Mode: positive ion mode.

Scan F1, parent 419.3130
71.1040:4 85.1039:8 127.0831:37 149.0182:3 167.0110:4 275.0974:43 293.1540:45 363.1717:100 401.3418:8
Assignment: Composition C26H43O4+; not identified further. This scan alone may not settle the call. Much of the strong signal is not assigned to this ion. Observed at 1695 s.

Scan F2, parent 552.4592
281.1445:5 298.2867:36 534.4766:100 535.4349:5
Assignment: Ion formula probably C33H62NO5+. This scan alone may not settle the call. Observed at 1742 s.

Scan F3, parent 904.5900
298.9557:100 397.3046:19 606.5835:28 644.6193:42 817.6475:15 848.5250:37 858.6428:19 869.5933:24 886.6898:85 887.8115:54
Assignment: Ion formula probably C47H87NO13P+. This scan alone may not settle the call. Much of the strong signal is not assigned to this ion. Observed at 1738 s.

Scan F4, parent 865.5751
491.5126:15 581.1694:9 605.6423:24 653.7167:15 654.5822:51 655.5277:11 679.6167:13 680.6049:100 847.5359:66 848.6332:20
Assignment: Ion formula probably C45H86O13P+. Another ion of the same compound would help confirm this. Observed at 1701 s.

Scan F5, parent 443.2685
331.1442:17[C19H24O3P+] 387.2061:72[C23H32O3P+] 443.2684:100[C27H40O3P+ (precursor)]
Assignment: Ion formula probably C27H40O3P+. Confidence 0.55. Observed at 1710 s.

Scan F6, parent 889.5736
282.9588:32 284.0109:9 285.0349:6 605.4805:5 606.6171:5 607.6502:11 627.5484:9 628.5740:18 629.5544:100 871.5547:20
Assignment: Ion formula probably C47H86O13P+. Observed at 1706 s.

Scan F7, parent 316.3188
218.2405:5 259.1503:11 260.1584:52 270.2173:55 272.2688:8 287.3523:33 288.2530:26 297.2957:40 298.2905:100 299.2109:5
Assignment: Ion formula probably C19H42NO2+. This scan alone may not settle the call. Observed at 1685 s.

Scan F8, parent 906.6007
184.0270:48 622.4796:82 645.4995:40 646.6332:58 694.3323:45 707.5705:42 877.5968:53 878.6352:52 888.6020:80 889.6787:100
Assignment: Ion formula probably C47H89NO13P+. Another ion of the same compound would help confirm this. Observed at 1699 s.

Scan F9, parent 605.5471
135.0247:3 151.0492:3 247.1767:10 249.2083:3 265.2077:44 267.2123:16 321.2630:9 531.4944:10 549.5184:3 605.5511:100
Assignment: Composition C39H73O4+; not identified further. This scan alone may not settle the call. Observed at 1742 s.

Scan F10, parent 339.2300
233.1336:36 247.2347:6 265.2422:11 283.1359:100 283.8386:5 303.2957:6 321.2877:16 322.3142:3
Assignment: Composition C23H31O2+; not identified further. This scan alone may not settle the call. Much of the strong signal is not assigned to this ion. Observed at 1702 s.

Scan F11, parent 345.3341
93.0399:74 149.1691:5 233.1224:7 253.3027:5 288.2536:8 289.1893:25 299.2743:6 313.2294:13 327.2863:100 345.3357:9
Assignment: Ion formula probably C21H45O3+. This scan alone may not settle the call. Much of the strong signal is not assigned to this ion. Observed at 1728 s.

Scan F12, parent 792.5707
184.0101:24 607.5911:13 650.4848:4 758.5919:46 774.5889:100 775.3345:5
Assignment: Ion formula probably C42H83NO10P+. This scan alone may not settle the call. Much of the strong signal is not assigned to this ion. Observed at 1717 s.

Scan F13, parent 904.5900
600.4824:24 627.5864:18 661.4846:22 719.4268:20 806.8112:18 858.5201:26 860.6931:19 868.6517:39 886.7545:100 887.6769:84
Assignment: Ion formula probably C47H87NO13P+. This scan alone may not settle the call. Observed at 1671 s.

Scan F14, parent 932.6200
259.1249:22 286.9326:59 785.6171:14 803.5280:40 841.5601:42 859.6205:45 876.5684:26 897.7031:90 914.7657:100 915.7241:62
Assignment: Ion formula probably C49H91NO13P+. This scan alone may not settle the call. Observed at 1677 s.

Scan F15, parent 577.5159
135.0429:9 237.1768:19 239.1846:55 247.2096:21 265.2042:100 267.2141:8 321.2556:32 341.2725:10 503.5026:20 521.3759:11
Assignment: Ion formula probably C37H69O4+. This scan alone may not settle the call. Observed at 1672 s.

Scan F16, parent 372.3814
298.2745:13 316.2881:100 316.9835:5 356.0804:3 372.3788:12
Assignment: Composition C23H50NO2+; not identified further. This scan alone may not settle the call. Much of the strong signal is not assigned to this ion. Observed at 1706 s.

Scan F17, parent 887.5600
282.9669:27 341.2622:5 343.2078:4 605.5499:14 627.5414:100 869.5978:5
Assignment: Ion formula probably C47H84O13P+. This scan alone may not settle the call. Observed at 1694 s.

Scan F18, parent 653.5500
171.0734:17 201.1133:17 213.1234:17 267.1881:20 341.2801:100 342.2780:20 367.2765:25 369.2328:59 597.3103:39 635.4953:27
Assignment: Composition C43H73O4+; not identified further. This scan alone may not settle the call. Much of the strong signal is not assigned to this ion. Observed at 1688 s.

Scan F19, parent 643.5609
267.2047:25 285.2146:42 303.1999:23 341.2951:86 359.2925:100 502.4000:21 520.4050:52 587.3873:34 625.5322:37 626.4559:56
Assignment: Ion formula probably C42H75O4+. This scan alone may not settle the call. Much of the strong signal is not assigned to this ion. Observed at 1735 s.

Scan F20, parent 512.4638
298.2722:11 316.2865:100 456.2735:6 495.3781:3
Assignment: Ion formula probably C31H62NO4+. This scan alone may not settle the call. Observed at 1732 s.

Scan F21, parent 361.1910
117.1335:6 249.0668:33[C13H14O3P+] 305.1292:100[C17H22O3P+] 361.1905:84[C21H30O3P+ (precursor)]
Assignment: Ion formula probably C21H30O3P+. Confidence 0.63. Observed at 1669 s.
Candidates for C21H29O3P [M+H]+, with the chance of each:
  CC(C)(C)c1ccc(OP(C)(=O)Oc2ccc(C(C)(C)C)cc2)cc1 0.19
  CC(C)(C)c1ccccc1OP(C)(=O)Oc1ccccc1C(C)(C)C (in silico) 0.03
  other 0.78

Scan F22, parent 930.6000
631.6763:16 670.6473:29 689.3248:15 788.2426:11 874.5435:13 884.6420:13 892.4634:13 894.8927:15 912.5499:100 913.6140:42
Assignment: Ion formula probably C49H89NO13P+. Another ion of the same compound would help confirm this. Much of the strong signal is not assigned to this ion. Observed at 1690 s.

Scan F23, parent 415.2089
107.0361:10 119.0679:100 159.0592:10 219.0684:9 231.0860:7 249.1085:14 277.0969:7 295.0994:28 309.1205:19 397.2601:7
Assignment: Composition C24H31O6+; not identified further. This scan alone may not settle the call. Much of the strong signal is not assigned to this ion. Observed at 1656 s.

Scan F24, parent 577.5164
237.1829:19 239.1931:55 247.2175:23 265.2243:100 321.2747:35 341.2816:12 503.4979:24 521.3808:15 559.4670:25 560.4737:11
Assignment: Composition C37H69O4+; not identified further. This scan alone may not settle the call. Observed at 1740 s.

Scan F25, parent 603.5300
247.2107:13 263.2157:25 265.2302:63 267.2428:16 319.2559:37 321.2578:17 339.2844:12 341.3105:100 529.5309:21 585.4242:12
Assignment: Ion formula probably C39H71O4+. This scan alone may not settle the call. Much of the strong signal is not assigned to this ion. Observed at 1693 s.

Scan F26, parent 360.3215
91.0539:15[C7H7+] 106.0855:8 186.8183:4 247.9913:4 256.1770:4 268.2986:41[C18H38N+] 298.3062:6 304.2838:8 341.3587:24 360.3224:100[C22H43NNaO+ (precursor)]
Assignment: Probably FA 22:1 amide, C22H43NO, as [M+Na]+. Another ion of the same compound would help confirm this. Confidence 0.78. Observed at 1748 s.

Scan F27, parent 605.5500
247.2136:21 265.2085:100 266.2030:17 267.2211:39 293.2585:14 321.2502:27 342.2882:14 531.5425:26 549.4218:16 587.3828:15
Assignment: Ion formula probably C39H73O4+. This scan alone may not settle the call. Observed at 1682 s.

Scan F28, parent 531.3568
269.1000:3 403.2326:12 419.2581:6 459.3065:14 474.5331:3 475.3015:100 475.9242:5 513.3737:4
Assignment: Ion formula probably C32H52O4P+. This scan alone may not settle the call. Observed at 1712 s.

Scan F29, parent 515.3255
270.2779:5 291.0768:7[C15H16O4P+] 347.1390:43[C19H24O4P+] 361.1547:8[C20H26O4P+] 403.2013:100[C23H32O4P+] 417.2167:5[C24H34O4P+] 459.2630:20[C27H40O4P+]
Assignment: C31H48O4P+; most likely C31H47O4P as [M+H]+. No structure assigned. Confidence 0.84. Observed at 1688 s.

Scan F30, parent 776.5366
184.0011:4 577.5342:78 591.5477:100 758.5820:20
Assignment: Ion formula probably C41H79NO10P+. This scan alone may not settle the call. Confidence 0.61. Observed at 1686 s.

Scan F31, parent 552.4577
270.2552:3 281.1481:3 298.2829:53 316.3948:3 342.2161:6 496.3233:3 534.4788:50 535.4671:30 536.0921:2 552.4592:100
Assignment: Ion formula probably C33H62NO5+. This scan alone may not settle the call. Much of the strong signal is not assigned to this ion. Observed at 1683 s.

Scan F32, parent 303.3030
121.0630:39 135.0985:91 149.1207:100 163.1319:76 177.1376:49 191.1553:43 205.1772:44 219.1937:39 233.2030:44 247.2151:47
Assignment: Composition C22H39+; not identified further. This scan alone may not settle the call. Much of the strong signal is not assigned to this ion. Observed at 1747 s.

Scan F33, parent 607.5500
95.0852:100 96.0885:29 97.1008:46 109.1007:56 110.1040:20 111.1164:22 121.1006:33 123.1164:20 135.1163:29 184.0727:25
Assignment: By mass alone: 135.1163 C10H15+, 123.1164 C9H15+, 121.1006 C9H13+, 111.1164 C8H15+, 109.1007 C8H13+, 97.1008 C7H13+, 95.0852 C7H11+. Observed at 1711 s.

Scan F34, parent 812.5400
363.1475:9 419.2078:18[C26H29NO4+•] 475.3016:43 627.5458:100[C38H76O4P+] 628.1835:5
Assignment: Ion formula probably C44H79NO10P+. Observed at 1745 s.

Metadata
Species: Homo sapiens
MS platform: LTQ Orbitrap Velos
Study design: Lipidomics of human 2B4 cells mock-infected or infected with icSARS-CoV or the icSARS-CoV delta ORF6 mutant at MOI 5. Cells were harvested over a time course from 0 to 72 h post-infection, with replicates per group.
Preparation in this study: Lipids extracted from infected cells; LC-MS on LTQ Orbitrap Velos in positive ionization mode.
Treatment: icSARS-CoV infection
Method: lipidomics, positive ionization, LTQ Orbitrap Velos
Material: cells
Time: 12 h post-infection
Strain: 2B4
Dose: MOI 5
Project: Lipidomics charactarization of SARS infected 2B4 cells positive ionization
Keywords: proteomics
